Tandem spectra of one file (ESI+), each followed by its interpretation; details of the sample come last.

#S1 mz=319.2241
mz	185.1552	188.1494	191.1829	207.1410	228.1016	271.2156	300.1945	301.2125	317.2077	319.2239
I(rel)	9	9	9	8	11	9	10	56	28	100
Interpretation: The ion is C18H32NaO3+. Another ion of the same compound would help confirm this. Observed at 5.7 min.

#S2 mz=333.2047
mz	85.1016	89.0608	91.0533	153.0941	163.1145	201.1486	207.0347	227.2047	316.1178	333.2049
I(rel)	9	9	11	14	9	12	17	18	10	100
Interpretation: Best ion formula, uncertain: C20H29O4+. A better scan would help confirm this. Observed at 5.6 min.

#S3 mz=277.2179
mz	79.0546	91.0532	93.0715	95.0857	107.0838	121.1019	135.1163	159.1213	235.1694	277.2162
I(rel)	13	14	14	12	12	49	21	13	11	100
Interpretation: The ion is C18H29O2+. A better scan would help confirm this. Observed at 5.7 min.

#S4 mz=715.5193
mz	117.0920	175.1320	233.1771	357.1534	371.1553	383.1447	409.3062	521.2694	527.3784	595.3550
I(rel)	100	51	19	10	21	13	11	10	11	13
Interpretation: Best ion formula, uncertain: C36H75O13+. Observed at 5.6 min.

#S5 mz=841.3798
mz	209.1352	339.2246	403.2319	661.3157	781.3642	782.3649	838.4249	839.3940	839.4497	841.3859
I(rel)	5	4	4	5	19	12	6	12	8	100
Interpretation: Best ion formula, uncertain: C41H54N8NaO10+. A better scan would help confirm this. (p = 0.58). Observed at 6.1 min.

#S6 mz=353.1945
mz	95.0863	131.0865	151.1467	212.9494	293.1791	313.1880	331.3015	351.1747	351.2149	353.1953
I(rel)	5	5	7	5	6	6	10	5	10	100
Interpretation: Best ion formula, uncertain: C17H30NaO6+. A better scan would help confirm this. Observed at 5.6 min.

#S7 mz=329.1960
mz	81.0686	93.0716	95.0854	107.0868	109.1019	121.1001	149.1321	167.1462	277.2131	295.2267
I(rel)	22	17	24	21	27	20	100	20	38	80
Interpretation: Best ion formula, uncertain: C17H29O6+. A better scan would help confirm this. Observed at 5.3 min.

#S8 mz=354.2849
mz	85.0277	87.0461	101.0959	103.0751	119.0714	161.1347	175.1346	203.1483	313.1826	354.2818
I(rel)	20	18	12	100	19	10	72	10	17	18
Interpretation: Best ion formula, uncertain: C17H40NO6+. A better scan would help confirm this. (p = 0.84). Observed at 5.4 min.
Peak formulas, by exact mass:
85.0277 C4H5O2+
101.0959 C6H13O+
103.0751 C5H11O2+
175.1346 C12H17N+•
354.2818 C17H40NO6+ precursor

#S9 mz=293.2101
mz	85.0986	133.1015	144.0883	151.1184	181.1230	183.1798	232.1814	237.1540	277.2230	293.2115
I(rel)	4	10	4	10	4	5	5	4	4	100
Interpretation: Best ion formula, uncertain: C18H29O3+. A better scan would help confirm this. Observed at 5.7 min.

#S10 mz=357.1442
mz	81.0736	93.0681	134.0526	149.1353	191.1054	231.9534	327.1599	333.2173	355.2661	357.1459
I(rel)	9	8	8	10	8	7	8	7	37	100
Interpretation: Best ion formula, uncertain: C19H21N2O5+. This spectrum alone may not be enough to confirm it. Observed at 5.3 min.

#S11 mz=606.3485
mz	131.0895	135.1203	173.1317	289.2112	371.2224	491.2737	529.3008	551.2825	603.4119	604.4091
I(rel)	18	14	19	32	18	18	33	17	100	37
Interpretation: Best ion formula, uncertain: C29H52NO12+. A better scan would help confirm this. Much of the strong signal is not assigned to this ion. Observed at 6.0 min.

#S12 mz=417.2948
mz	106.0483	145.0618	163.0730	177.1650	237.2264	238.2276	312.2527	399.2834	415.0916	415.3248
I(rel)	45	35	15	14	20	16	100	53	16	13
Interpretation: Best ion formula, uncertain: C21H41N2O6+. A better scan would help confirm this. Observed at 5.7 min.

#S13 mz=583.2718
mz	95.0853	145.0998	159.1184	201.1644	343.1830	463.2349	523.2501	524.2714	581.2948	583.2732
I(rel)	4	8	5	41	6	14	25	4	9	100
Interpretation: Best ion formula, uncertain: C27H44NaO12+. A better scan would help confirm this. (p = 0.81). Observed at 5.7 min.
Peak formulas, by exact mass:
95.0853 C7H11+
201.1644 C15H21+
523.2501 C25H40NaO10+
583.2732 C27H44NaO12+ precursor

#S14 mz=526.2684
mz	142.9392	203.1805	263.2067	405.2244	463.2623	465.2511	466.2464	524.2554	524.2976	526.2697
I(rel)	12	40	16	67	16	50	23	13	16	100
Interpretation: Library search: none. No confident formula. Precursor loses C2H4O2 to 466.2464. Observed at 5.9 min.

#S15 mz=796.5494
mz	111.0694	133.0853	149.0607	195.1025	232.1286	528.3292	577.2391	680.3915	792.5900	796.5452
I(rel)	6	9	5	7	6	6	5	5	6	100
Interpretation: Best ion formula, uncertain: C42H80NNaO9P+. Another ion of the same compound would help confirm this. Observed at 5.9 min.

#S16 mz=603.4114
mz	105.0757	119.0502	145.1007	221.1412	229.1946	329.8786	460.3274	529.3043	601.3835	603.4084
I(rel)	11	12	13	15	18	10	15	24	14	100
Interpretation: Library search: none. No confident formula. Fragments with one fitting formula: 145.1007 C11H13+. Observed at 6.0 min.

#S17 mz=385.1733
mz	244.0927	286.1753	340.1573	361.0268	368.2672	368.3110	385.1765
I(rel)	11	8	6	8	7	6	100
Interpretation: Best ion formula, uncertain: C21H25N2O5+. A better scan would help confirm this. Observed at 6.0 min.

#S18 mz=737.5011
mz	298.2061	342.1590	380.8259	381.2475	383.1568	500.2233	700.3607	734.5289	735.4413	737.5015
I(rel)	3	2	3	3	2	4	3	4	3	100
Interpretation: Best ion formula, uncertain: C36H74NaO13+. Another ion of the same compound would help confirm this. Observed at 5.6 min.

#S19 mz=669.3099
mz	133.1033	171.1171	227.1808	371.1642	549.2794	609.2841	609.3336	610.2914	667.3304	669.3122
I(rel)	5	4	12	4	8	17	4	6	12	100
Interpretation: Best ion formula, uncertain: C31H50NaO14+. A better scan would help confirm this. Observed at 5.8 min.

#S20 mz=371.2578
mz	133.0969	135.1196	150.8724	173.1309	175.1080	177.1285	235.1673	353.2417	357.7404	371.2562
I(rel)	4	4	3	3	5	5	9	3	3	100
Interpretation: The ion is C24H35O3+. Observed at 5.9 min.

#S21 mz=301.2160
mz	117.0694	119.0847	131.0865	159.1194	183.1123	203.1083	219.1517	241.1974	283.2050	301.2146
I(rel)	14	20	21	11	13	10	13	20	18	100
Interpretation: The ion is C20H29O2+. Observed at 5.7 min.

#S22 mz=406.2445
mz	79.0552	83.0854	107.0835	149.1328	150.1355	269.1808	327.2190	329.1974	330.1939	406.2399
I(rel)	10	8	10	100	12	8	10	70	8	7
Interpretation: Best ion formula, uncertain: C19H36NO8+. A better scan would help confirm this. (p = 0.82). Observed at 5.3 min.
Peak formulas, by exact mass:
83.0854 C6H11+
149.1328 C11H17+
406.2399 C19H36NO8+ precursor

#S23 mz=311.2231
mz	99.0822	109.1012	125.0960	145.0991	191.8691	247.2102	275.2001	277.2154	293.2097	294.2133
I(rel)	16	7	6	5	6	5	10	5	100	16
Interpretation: Ion C18H31O4+, likely [M+H]+ of C18H30O4; structure open. (p = 0.78). Observed at 5.7 min.
Peak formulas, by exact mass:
109.1012 C8H13+
125.0960 C8H13O+
275.2001 C18H27O2+
293.2097 C18H29O3+

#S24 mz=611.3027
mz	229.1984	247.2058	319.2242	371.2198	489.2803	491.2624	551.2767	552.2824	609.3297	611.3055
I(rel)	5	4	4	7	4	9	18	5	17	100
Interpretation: Best ion formula, uncertain: C29H48NaO12+. Observed at 6.0 min.

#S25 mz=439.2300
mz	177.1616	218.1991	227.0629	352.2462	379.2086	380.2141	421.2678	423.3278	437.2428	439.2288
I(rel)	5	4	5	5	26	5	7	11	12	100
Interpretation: Best ion formula, uncertain: C21H36NaO8+. Observed at 5.8 min.

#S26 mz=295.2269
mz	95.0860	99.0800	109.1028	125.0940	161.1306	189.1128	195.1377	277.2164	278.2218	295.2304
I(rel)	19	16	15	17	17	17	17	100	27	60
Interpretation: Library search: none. Candidate ion formulas, none certain: C18H31O3+ (score 0.96, explains 59%). If right, neutral C18H30O3, [M+H]+. Assuming C18H31O3+: fragments: 277.2164 C18H29O2+, 195.1377 C12H19O2+, 99.0800 C6H11O+, 95.0860 C7H11+. Precursor loses H2O to 277.2164. Observed at 5.4 min.

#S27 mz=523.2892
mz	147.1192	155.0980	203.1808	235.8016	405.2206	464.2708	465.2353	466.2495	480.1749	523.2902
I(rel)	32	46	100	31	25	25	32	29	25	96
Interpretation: Best ion formula, uncertain: C26H44NaO9+. A better scan would help confirm this. Observed at 5.9 min.

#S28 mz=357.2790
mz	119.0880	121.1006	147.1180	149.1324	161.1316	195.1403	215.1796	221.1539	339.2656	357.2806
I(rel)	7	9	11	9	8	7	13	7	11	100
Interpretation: The ion is C24H37O2+. Observed at 5.5 min.

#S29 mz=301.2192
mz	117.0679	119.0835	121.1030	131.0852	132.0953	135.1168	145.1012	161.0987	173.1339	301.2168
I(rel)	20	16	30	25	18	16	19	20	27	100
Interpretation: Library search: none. No confident formula. Observed at 5.8 min.

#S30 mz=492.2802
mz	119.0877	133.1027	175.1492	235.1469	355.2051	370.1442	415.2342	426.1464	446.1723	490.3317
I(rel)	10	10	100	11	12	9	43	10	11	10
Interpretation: The ion is C23H42NO10+. A better scan would help confirm this. Observed at 5.5 min.

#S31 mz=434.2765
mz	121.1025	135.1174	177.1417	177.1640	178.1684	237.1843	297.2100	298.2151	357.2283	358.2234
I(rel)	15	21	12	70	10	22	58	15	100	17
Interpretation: The ion is C21H40NO8+. A better scan would help confirm this. (p = 0.91). Observed at 5.8 min.
Peak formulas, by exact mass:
135.1174 C10H15+
177.1640 C13H21+
237.1843 C15H25O2+
297.2100 C20H27NO+•
357.2283 C19H33O6+
358.2234 C18H32NO6+

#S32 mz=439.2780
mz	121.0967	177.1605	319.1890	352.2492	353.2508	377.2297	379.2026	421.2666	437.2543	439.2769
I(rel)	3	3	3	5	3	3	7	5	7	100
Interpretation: Best ion formula, uncertain: C21H40N2NaO6+. Another ion of the same compound would help confirm this. Observed at 5.7 min.

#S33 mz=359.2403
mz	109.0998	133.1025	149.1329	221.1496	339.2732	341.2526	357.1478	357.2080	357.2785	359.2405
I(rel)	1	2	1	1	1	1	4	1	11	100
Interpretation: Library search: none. No confident formula. Fragments with one fitting formula: 149.1329 C11H17+. Observed at 5.5 min.

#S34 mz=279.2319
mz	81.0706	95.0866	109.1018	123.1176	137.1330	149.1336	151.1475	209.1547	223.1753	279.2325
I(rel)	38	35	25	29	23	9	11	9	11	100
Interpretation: Probably FA 18:3, C18H30O2, as [M+H]+. (p = 0.81). Observed at 6.0 min.
Peak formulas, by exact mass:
81.0706 C6H9+
109.1018 C8H13+
137.1330 C10H17+
151.1475 C11H19+
279.2325 C18H31O2+ precursor

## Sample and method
Organism or sample type: Homo sapiens
Acquired on: maXis
Study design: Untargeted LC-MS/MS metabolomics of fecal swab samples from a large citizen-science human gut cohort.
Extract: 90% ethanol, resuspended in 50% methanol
Material: feces
Clinical group: unhealthy (not otherwise specified)
Title: AmericanGut3K dataset
